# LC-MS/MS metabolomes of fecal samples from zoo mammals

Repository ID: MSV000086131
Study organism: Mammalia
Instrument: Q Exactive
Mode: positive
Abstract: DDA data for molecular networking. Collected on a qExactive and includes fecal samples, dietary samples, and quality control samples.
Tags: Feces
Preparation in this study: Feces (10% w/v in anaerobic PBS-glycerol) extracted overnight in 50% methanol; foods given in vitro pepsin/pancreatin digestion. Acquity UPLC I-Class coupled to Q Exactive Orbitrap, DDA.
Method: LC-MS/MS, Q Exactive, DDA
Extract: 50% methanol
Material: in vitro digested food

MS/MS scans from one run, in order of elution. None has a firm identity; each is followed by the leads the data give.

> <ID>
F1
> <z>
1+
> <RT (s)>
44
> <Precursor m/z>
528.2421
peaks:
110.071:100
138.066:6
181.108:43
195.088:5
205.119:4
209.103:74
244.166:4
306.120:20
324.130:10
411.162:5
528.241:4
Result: Fragments with one fitting formula: 138.066 C6H8N3O+, 110.071 C5H8N3+. Possible markers: 110.071 (histidine immonium).

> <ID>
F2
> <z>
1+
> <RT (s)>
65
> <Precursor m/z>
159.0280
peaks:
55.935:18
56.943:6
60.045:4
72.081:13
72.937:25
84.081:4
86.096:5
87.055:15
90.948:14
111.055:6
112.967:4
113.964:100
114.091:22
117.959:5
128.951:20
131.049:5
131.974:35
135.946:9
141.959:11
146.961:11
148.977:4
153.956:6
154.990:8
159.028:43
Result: Tentative composition C5H4N4NaO+. Another ion of the same compound would help confirm this. Some main peaks are unassigned, so the spectrum may be mixed.

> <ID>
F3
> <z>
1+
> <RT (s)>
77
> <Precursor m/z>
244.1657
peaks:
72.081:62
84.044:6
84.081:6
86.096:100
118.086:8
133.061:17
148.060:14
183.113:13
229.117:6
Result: Tentative composition C11H22N3O3+.
Fragment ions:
- 183.113 = C9H15N2O2+ (C2H7NO lost)
- 133.061 = C4H9N2O3+
- 118.086 = C5H12NO2+
- 86.096 = C5H12N+
- 84.081 = C5H10N+
- 84.044 = C4H6NO+
- 72.081 = C4H10N+

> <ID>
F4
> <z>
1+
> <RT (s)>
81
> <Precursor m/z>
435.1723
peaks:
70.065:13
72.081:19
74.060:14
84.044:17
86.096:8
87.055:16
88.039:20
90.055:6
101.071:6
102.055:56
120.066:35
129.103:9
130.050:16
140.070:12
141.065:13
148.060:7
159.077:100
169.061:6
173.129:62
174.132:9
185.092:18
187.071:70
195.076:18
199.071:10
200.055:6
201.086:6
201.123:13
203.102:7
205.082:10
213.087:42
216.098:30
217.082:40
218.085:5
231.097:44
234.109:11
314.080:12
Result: C16H27N4O10+; most likely C16H26N4O10 as [M+H]+. No structure assigned.
Fragment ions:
- 234.109 = C8H16N3O5+
- 231.097 = C9H15N2O5+
- 217.082 = C8H13N2O5+
- 216.098 = C8H14N3O4+
- 213.087 = C9H13N2O4+
- 205.082 = C7H13N2O5+
- 203.102 = C8H15N2O4+
- 201.123 = C9H17N2O3+
- 201.086 = C8H13N2O4+
- 200.055 = C8H10NO5+
- 199.071 = C8H11N2O4+
- 195.076 = C9H11N2O3+
- 187.071 = C7H11N2O4+
- 185.092 = C8H13N2O3+
- 173.129 = C8H17N2O2+
- 169.061 = C7H9N2O3+
- 159.077 = C6H11N2O3+
- 148.060 = C5H10NO4+
- 141.065 = C6H9N2O2+
- 140.070 = C7H10NO2+
- 130.050 = C5H8NO3+
- 129.103 = C6H13N2O+
- 120.066 = C4H10NO3+
- 102.055 = C4H8NO2+
- 101.071 = C4H9N2O+
- 90.055 = C3H8NO2+
- 88.039 = C3H6NO2+
- 87.055 = C3H7N2O+
- 86.096 = C5H12N+
- 84.044 = C4H6NO+
- 74.060 = C3H8NO+
- 72.081 = C4H10N+
- 70.065 = C4H8N+

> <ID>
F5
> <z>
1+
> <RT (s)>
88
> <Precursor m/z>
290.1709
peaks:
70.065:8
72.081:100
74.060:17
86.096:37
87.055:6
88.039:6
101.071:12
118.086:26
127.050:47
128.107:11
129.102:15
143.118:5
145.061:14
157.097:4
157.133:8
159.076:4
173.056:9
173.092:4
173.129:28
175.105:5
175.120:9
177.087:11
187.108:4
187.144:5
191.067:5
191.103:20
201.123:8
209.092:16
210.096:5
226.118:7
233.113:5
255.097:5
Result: Tentative composition C12H24N3O5+. Another ion of the same compound would help confirm this.
Fragment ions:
- 233.113 = C9H17N2O5+ (C3H7N lost)
- 226.118 = C10H16N3O3+ (C2H8O2 lost)
- 209.092 = C10H13N2O3+ (C2H11NO2 lost)
- 201.123 = C9H17N2O3+ (C3H7NO2 lost)
- 191.103 = C7H15N2O4+ (C5H9NO lost)
- 191.067 = C6H11N2O5+ (C6H13N lost)
- 187.144 = C9H19N2O2+
- 187.108 = C8H15N2O3+
- 177.087 = C6H13N2O4+
- 173.129 = C8H17N2O2+
- 173.092 = C7H13N2O3+
- 173.056 = C6H9N2O4+
- 159.076 = C6H11N2O3+
- 157.133 = C8H17N2O+
- 157.097 = C7H13N2O2+
- 145.061 = C5H9N2O3+
- 143.118 = C7H15N2O+
- 129.102 = C6H13N2O+
- 128.107 = C7H14NO+
- 127.050 = C5H7N2O2+
- 118.086 = C5H12NO2+
- 101.071 = C4H9N2O+
- 88.039 = C3H6NO2+
- 87.055 = C3H7N2O+
- 86.096 = C5H12N+
- 74.060 = C3H8NO+
- 72.081 = C4H10N+
- 70.065 = C4H8N+

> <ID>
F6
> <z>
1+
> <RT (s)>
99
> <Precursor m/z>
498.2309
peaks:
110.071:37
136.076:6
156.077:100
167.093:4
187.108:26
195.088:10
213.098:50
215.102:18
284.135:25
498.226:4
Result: Tentative composition C20H32N7O8+.
Fragment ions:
- 498.226 = C20H32N7O8+ precursor
- 284.135 = C11H18N5O4+
- 215.102 = C9H15N2O4+
- 213.098 = C8H13N4O3+
- 195.088 = C8H11N4O2+
- 187.108 = C8H15N2O3+
- 167.093 = C7H11N4O+
- 156.077 = C6H10N3O2+
- 136.076 = C8H10NO+
- 110.071 = C5H8N3+

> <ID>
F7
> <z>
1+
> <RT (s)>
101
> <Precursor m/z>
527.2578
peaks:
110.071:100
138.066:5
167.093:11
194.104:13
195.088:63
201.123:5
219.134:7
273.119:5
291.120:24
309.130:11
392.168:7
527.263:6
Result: C21H35N8O8+; most likely C21H34N8O8 as [M+H]+. No structure assigned. Likely class: Polypeptides.
Fragment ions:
- 527.263 = C21H35N8O8+ precursor
- 392.168 = C16H22N7O5+
- 309.130 = C11H21N2O8+
- 291.120 = C12H15N6O3+
- 273.119 = C10H17N4O5+
- 219.134 = C9H19N2O4+
- 201.123 = C9H17N2O3+
- 195.088 = C8H11N4O2+
- 194.104 = C8H12N5O+
- 167.093 = C7H11N4O+
- 138.066 = C6H8N3O+
- 110.071 = C5H8N3+

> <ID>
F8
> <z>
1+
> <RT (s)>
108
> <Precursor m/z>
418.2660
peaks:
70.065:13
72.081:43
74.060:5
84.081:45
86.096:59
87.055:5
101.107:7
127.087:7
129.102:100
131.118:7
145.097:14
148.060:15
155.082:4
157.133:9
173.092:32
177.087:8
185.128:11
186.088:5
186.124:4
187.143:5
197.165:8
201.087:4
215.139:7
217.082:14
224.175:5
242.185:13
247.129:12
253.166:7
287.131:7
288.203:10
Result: C18H36N5O6+; most likely C18H35N5O6 as [M+H]+. No structure assigned.
Fragment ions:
- 288.203 = C12H26N5O3+
- 253.166 = C12H21N4O2+
- 247.129 = C10H19N2O5+
- 242.185 = C12H24N3O2+
- 224.175 = C12H22N3O+
- 217.082 = C8H13N2O5+
- 215.139 = C10H19N2O3+
- 201.087 = C8H13N2O4+
- 197.165 = C11H21N2O+
- 187.143 = C9H19N2O2+
- 186.124 = C8H16N3O2+
- 186.088 = C7H12N3O3+
- 185.128 = C9H17N2O2+
- 177.087 = C6H13N2O4+
- 173.092 = C7H13N2O3+
- 157.133 = C8H17N2O+
- 155.082 = C7H11N2O2+
- 148.060 = C5H10NO4+
- 145.097 = C6H13N2O2+
- 131.118 = C6H15N2O+
- 129.102 = C6H13N2O+
- 127.087 = C6H11N2O+
- 101.107 = C5H13N2+
- 87.055 = C3H7N2O+
- 86.096 = C5H12N+
- 84.081 = C5H10N+
- 74.060 = C3H8NO+
- 72.081 = C4H10N+
- 70.065 = C4H8N+

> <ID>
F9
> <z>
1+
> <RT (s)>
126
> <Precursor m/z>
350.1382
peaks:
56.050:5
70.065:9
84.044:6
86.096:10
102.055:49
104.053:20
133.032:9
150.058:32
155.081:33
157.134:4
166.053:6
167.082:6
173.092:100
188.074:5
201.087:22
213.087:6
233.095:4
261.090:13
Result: Tentatively Glu-Ala-Met, CSCCC(NC(=O)C(C)NC(=O)C(N)CCC(=O)O)C(=O)O or a related isomer (C13H23N3O6S, [M+H]+). Likely class: Polypeptides.
Fragment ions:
- 261.090 = C10H17N2O4S+ (C3H7NO2 lost)
- 233.095 = C9H17N2O3S+
- 213.087 = C9H13N2O4+
- 201.087 = C8H13N2O4+
- 188.074 = C8H14NO2S+
- 173.092 = C7H13N2O3+
- 167.082 = C8H11N2O2+
- 166.053 = C5H12NO3S+
- 157.134 = C8H17N2O+
- 155.081 = C7H11N2O2+
- 150.058 = C5H12NO2S+
- 133.032 = C5H9O2S+
- 104.053 = C4H10NS+
- 102.055 = C4H8NO2+
- 86.096 = C5H12N+
- 84.044 = C4H6NO+
- 70.065 = C4H8N+
- 56.050 = C3H6N+
Possible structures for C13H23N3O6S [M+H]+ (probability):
- 0.61 Glu-Ala-Met, CSCCC(NC(=O)C(C)NC(=O)C(N)CCC(=O)O)C(=O)O
- 0.39 other

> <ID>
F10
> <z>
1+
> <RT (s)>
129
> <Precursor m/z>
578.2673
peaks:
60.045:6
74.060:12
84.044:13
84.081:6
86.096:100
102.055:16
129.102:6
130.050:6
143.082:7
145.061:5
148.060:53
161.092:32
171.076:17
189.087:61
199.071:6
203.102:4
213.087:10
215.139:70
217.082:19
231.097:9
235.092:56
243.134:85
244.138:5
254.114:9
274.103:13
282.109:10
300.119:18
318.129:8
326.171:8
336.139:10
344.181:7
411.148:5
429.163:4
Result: C23H40N5O12+; most likely C23H39N5O12 as [M+H]+. No structure assigned.
Fragment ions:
- 344.181 = C15H26N3O6+
- 336.139 = C12H22N3O8+
- 326.171 = C15H24N3O5+
- 318.129 = C12H20N3O7+
- 300.119 = C12H18N3O6+
- 282.109 = C12H16N3O5+
- 274.103 = C10H16N3O6+
- 254.114 = C11H16N3O4+
- 243.134 = C11H19N2O4+
- 235.092 = C8H15N2O6+
- 231.097 = C9H15N2O5+
- 217.082 = C8H13N2O5+
- 215.139 = C10H19N2O3+
- 213.087 = C9H13N2O4+
- 203.102 = C8H15N2O4+
- 199.071 = C8H11N2O4+
- 189.087 = C7H13N2O4+
- 171.076 = C7H11N2O3+
- 161.092 = C6H13N2O3+
- 148.060 = C5H10NO4+
- 145.061 = C5H9N2O3+
- 143.082 = C6H11N2O2+
- 130.050 = C5H8NO3+
- 129.102 = C6H13N2O+
- 102.055 = C4H8NO2+
- 86.096 = C5H12N+
- 84.081 = C5H10N+
- 84.044 = C4H6NO+
- 74.060 = C3H8NO+
- 60.045 = C2H6NO+
Possible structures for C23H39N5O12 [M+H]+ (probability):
- 0.06 CCC(C)C(N)C(=O)NC(CCC(=O)O)C(=O)NC(CCC(=O)O)C(=O)NC(CO)C(=O)NC(C(=O)O)C(C)O (in silico)
- 0.05 CC(C)CC(N)C(=O)NC(C(=O)NC(CCC(=O)O)C(=O)NC(CO)C(=O)NC(CCC(=O)O)C(=O)O)C(C)O (in silico)
- 0.89 other

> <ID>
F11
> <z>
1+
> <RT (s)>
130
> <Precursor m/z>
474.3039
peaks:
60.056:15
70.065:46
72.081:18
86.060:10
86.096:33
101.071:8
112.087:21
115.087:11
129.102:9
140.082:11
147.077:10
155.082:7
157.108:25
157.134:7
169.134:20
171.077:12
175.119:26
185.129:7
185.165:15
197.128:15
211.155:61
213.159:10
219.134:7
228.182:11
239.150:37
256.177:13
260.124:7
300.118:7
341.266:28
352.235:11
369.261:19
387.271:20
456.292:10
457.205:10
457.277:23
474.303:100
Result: Tentative composition C20H40N7O6+.
Fragment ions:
- 474.303 = C20H40N7O6+ precursor
- 457.277 = C20H37N6O6+ (NH3 lost)
- 456.292 = C20H38N7O5+ (H2O lost)
- 387.271 = C17H35N6O4+ (C3H5NO2 lost)
- 369.261 = C17H33N6O3+
- 352.235 = C17H30N5O3+
- 341.266 = C16H33N6O2+
- 260.124 = C10H18N3O5+
- 256.177 = C11H22N5O2+
- 239.150 = C11H19N4O2+
- 228.182 = C10H22N5O+
- 219.134 = C9H19N2O4+
- 211.155 = C10H19N4O+
- 197.128 = C10H17N2O2+
- 185.165 = C10H21N2O+
- 185.129 = C9H17N2O2+
- 175.119 = C6H15N4O2+
- 171.077 = C7H11N2O3+
- 169.134 = C9H17N2O+
- 157.134 = C8H17N2O+
- 157.108 = C6H13N4O+
- 155.082 = C7H11N2O2+
- 147.077 = C5H11N2O3+
- 140.082 = C6H10N3O+
- 129.102 = C6H13N2O+
- 115.087 = C5H11N2O+
- 112.087 = C5H10N3+
- 101.071 = C4H9N2O+
- 86.096 = C5H12N+
- 86.060 = C4H8NO+
- 72.081 = C4H10N+
- 70.065 = C4H8N+

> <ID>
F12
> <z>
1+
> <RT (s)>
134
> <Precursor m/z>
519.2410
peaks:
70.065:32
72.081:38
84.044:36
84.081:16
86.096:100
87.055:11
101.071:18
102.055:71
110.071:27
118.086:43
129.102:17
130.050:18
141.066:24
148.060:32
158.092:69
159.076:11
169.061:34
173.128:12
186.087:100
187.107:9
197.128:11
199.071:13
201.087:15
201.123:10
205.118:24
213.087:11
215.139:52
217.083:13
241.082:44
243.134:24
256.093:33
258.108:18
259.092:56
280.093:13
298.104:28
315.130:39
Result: C20H35N6O10+; most likely C20H34N6O10 as [M+H]+. No structure assigned. A better scan would help confirm this.
Fragment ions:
- 315.130 = C12H19N4O6+
- 298.104 = C12H16N3O6+
- 280.093 = C12H14N3O5+
- 259.092 = C10H15N2O6+
- 258.108 = C10H16N3O5+
- 256.093 = C10H14N3O5+
- 241.082 = C10H13N2O5+
- 215.139 = C10H19N2O3+
- 213.087 = C9H13N2O4+
- 205.118 = C8H17N2O4+
- 201.123 = C9H17N2O3+
- 201.087 = C8H13N2O4+
- 199.071 = C8H11N2O4+
- 197.128 = C10H17N2O2+
- 187.107 = C8H15N2O3+
- 186.087 = C7H12N3O3+
- 173.128 = C8H17N2O2+
- 169.061 = C7H9N2O3+
- 159.076 = C6H11N2O3+
- 158.092 = C6H12N3O2+
- 148.060 = C5H10NO4+
- 141.066 = C6H9N2O2+
- 130.050 = C5H8NO3+
- 129.102 = C6H13N2O+
- 118.086 = C5H12NO2+
- 110.071 = C5H8N3+
- 102.055 = C4H8NO2+
- 101.071 = C4H9N2O+
- 87.055 = C3H7N2O+
- 86.096 = C5H12N+
- 84.081 = C5H10N+
- 84.044 = C4H6NO+
- 72.081 = C4H10N+
- 70.065 = C4H8N+

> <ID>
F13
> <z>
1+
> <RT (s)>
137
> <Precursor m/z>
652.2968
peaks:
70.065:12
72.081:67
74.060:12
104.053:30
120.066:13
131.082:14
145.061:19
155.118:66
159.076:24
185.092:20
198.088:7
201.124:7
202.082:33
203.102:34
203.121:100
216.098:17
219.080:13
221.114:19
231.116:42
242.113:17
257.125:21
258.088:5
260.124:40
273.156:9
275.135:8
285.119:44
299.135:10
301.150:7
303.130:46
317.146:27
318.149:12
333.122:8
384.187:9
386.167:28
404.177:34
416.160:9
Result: Fragments with one fitting formula: 159.076 C6H11N2O3+, 155.118 C8H15N2O+, 145.061 C5H9N2O3+, 131.082 C5H11N2O2+, 120.066 C4H10NO3+, 74.060 C3H8NO+, 72.081 C4H10N+, 70.065 C4H8N+.

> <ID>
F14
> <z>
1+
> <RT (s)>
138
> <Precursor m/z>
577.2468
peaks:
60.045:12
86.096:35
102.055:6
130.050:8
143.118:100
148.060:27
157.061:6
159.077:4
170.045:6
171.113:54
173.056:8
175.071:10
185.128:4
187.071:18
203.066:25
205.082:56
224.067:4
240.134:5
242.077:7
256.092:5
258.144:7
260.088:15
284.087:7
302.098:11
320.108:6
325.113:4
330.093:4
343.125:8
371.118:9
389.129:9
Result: Fragments with one fitting formula: 173.056 C6H9N2O4+, 171.113 C8H15N2O2+, 157.061 C6H9N2O3+, 148.060 C5H10NO4+, 143.118 C7H15N2O+, 130.050 C5H8NO3+, 102.055 C4H8NO2+, 86.096 C5H12N+, 60.045 C2H6NO+. Possible markers: 86.096 (leucine or isoleucine immonium). Formula candidates: C22H37N6O12+, score 0.13.

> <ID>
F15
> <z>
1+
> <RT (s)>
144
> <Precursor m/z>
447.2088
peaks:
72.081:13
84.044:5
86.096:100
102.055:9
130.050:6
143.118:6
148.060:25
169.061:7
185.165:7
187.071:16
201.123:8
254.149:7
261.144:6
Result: Tentative composition C18H31N4O9+. A better scan would help confirm this.
Fragment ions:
- 261.144 = C11H21N2O5+
- 254.149 = C12H20N3O3+
- 201.123 = C9H17N2O3+
- 187.071 = C7H11N2O4+
- 185.165 = C10H21N2O+
- 169.061 = C7H9N2O3+
- 148.060 = C5H10NO4+
- 143.118 = C7H15N2O+
- 130.050 = C5H8NO3+
- 102.055 = C4H8NO2+
- 86.096 = C5H12N+
- 84.044 = C4H6NO+
- 72.081 = C4H10N+

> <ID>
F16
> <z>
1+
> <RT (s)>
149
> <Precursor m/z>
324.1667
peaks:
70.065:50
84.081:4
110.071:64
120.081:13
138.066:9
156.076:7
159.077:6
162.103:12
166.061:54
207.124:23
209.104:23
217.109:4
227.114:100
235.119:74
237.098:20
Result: Likely CC(NC(=O)C(Cc1cnc[nH]1)NC(=O)C1CCCN1)C(=O)O or a close isomer (C14H21N5O4, [M+H]+).
Fragment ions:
- 237.098 = C10H13N4O3+ (C4H9NO lost)
- 235.119 = C11H15N4O2+ (C3H7NO2 lost)
- 227.114 = C9H15N4O3+ (C5H7NO lost)
- 217.109 = C11H13N4O+
- 209.104 = C9H13N4O2+
- 207.124 = C10H15N4O+
- 166.061 = C7H8N3O2+
- 162.103 = C9H12N3+
- 159.077 = C6H11N2O3+
- 156.076 = C6H10N3O2+
- 138.066 = C6H8N3O+
- 120.081 = C8H10N+
- 110.071 = C5H8N3+
- 84.081 = C5H10N+
- 70.065 = C4H8N+
Possible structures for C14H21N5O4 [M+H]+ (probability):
- 0.75 CC(NC(=O)C(Cc1cnc[nH]1)NC(=O)C1CCCN1)C(=O)O
- 0.25 other
